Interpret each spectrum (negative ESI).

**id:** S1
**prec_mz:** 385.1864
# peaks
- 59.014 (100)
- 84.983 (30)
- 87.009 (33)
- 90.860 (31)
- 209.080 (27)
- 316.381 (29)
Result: Ion formula C19H29O8-; adduct and structure open. A better scan would help confirm this. Confidence 0.92. The spectrum may be mixed. It comes off at 593 s. Collision energy 30.
Peak formulas, by exact mass: m/z 59.014 C2H3O2-; m/z 87.009 C3H3O3-

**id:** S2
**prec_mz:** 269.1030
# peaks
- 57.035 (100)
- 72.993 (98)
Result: Tentative composition C13H17O6-. A better scan would help confirm this. Confidence 0.71. The spectrum may be mixed. It comes off at 594 s. Collision energy 30.
Peak formulas, by exact mass: m/z 57.035 C3H5O-; m/z 72.993 C2HO3- loss of C11H16O3

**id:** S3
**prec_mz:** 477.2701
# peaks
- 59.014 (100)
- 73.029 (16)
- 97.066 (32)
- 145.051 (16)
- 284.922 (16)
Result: Tentative composition C23H41O10-. This ion alone may not settle the call. Confidence 0.79. The spectrum may be mixed. It comes off at 594 s. Collision energy 30.
Peak formulas, by exact mass: m/z 59.014 C2H3O2-; m/z 73.029 C3H5O2-; m/z 97.066 C6H9O-; m/z 145.051 C6H9O4-

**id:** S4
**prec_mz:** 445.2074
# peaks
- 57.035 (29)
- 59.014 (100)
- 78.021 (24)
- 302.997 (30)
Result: Ion formula C21H33O10-; adduct and structure open. Likely class: Fatty Acyls. A better scan would help confirm this. Confidence 0.98. The spectrum may be mixed. It comes off at 594 s. Collision energy 30.
Peak formulas, by exact mass: m/z 57.035 C3H5O-; m/z 59.014 C2H3O2-

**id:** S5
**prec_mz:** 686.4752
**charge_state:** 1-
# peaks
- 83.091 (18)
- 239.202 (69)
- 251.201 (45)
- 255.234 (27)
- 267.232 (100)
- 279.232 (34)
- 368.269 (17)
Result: Ion C37H69NO8P-, likely [M-H]- of C37H70NO8P; structure open. Confidence 0.84. It comes off at 594 s. Collision energy 30.
Peak formulas, by exact mass: m/z 239.202 C15H27O2-; m/z 251.201 C16H27O2-; m/z 267.232 C17H31O2-; m/z 279.232 C18H31O2-

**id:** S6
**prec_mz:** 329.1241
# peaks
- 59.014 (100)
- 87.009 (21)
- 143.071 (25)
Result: Tentative composition C15H21O8-. A better scan would help confirm this. Confidence 0.88. The spectrum may be mixed. It comes off at 594 s. Collision energy 30.
Peak formulas, by exact mass: m/z 59.014 C2H3O2-; m/z 87.009 C3H3O3-; m/z 143.071 C7H11O3- loss of C8H10O5

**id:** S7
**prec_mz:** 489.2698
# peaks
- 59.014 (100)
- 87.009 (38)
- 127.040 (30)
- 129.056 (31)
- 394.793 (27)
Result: Tentative composition C24H41O10-. Confidence 0.54. The spectrum may be mixed. It comes off at 594 s. Collision energy 30.
Peak formulas, by exact mass: m/z 59.014 C2H3O2-; m/z 87.009 C3H3O3-; m/z 127.040 C6H7O3-; m/z 129.056 C6H9O3-

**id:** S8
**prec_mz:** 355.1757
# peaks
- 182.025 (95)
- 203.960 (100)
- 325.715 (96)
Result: Tentative composition C18H27O7-. A better scan would help confirm this. The spectrum may be mixed. It comes off at 594 s. Collision energy 30.

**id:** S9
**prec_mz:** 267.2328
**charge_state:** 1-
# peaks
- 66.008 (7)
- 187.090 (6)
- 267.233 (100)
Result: Ion formula C17H31O2-; adduct and structure open. Possibly formed in the source. It comes off at 594 s. Collision energy 30.

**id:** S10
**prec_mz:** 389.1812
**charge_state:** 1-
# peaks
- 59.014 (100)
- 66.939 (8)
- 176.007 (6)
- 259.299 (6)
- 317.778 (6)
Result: Tentative composition C18H29O9-. Confidence 0.85. The spectrum may be mixed. It comes off at 594 s. Collision energy 30.
Peak formulas, by exact mass: m/z 59.014 C2H3O2-

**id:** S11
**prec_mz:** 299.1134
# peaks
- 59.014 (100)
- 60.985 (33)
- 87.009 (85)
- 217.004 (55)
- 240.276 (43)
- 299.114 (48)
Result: Tentative composition C14H19O7-. Confidence 0.72. The spectrum may be mixed. It comes off at 595 s. Collision energy 30.
Peak formulas, by exact mass: m/z 59.014 C2H3O2-; m/z 87.009 C3H3O3-; m/z 299.114 C14H19O7- (precursor)

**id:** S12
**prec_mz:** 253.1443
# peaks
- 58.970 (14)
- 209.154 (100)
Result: Ion C14H21O4-, likely [M-H]- of C14H22O4; structure open. A better scan would help confirm this. Confidence 0.86. The spectrum may be mixed. It comes off at 595 s. Collision energy 30.
Ranked candidates for C14H22O4 [M-H]-: 23% C=C1C(=O)OC(CCCCCCCC)C1C(=O)O; 3% 4-methyl-2-octyl-5-oxo-2H-furan-3-carboxylic acid, CCCCCCCCC1OC(=O)C(C)=C1C(=O)O; 74% something else
Peak formulas, by exact mass: m/z 209.154 C13H21O2- loss of CO2

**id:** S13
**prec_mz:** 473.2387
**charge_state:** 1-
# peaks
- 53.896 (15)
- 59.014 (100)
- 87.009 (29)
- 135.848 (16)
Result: Tentative composition C23H37O10-. This ion alone may not settle the call. Confidence 0.76. The spectrum may be mixed. It comes off at 595 s. Collision energy 30.
Peak formulas, by exact mass: m/z 59.014 C2H3O2-; m/z 87.009 C3H3O3-

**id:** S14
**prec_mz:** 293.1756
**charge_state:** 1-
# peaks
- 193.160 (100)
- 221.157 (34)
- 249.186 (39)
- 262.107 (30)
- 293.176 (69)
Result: Ion C17H25O4-, likely [M-H]- of C17H26O4; structure open. Confidence 0.77. It comes off at 595 s. Collision energy 30.
Peak formulas, by exact mass: m/z 193.160 C13H21O- loss of C4H4O3; m/z 249.186 C16H25O2- loss of CO2; m/z 293.176 C17H25O4- (precursor)

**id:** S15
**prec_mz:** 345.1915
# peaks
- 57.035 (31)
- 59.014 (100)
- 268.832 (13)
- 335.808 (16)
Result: Tentative composition C17H29O7-. Confidence 0.75. The spectrum may be mixed. It comes off at 595 s. Collision energy 30.
Peak formulas, by exact mass: m/z 57.035 C3H5O-; m/z 59.014 C2H3O2-

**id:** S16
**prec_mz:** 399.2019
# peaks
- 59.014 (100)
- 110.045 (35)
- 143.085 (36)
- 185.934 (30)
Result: Tentative composition C20H31O8-. A better scan would help confirm this. The spectrum may be mixed. It comes off at 595 s. Collision energy 30.

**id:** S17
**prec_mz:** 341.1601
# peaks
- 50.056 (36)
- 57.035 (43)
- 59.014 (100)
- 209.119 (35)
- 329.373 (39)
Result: Tentative composition C17H25O7-. Confidence 0.90. The spectrum may be mixed. It comes off at 595 s. Collision energy 30.
Peak formulas, by exact mass: m/z 57.035 C3H5O-; m/z 59.014 C2H3O2-

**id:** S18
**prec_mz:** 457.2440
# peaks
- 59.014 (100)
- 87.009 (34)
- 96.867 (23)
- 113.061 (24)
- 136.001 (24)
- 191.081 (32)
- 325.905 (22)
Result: Tentative composition C23H37O9-. Confidence 0.66. The spectrum may be mixed. It comes off at 595 s. Collision energy 30.
Peak formulas, by exact mass: m/z 59.014 C2H3O2-; m/z 87.009 C3H3O3-; m/z 113.061 C6H9O2-

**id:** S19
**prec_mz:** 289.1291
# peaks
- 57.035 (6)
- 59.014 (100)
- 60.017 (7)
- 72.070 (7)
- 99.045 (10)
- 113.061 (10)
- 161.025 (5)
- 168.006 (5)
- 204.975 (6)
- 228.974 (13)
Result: Ion formula C13H21O7-; adduct and structure open. A better scan would help confirm this. Confidence 0.95. The spectrum may be mixed. It comes off at 596 s. Collision energy 30.
Peak formulas, by exact mass: m/z 57.035 C3H5O-; m/z 59.014 C2H3O2-; m/z 99.045 C5H7O2- loss of C8H14O5; m/z 113.061 C6H9O2- loss of C7H12O5

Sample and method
Sample origin: Caenorhabditis elegans
MS platform: Thermo Orbitrap ID-X Tribrid
Run details: genotype: osm-8(dr170) ptr-23(dr180) double mutant; time: day 1 adult; material: whole worms (day 1 adults); medium: NGM plates with OP50, 51 mM NaCl; method: negative mode lipidomics, C18; chromatography: Reversed phase; Thermo Accucore Vanquish C18+ UHPLC (100 x 2.1mm, 1.5um)
Study: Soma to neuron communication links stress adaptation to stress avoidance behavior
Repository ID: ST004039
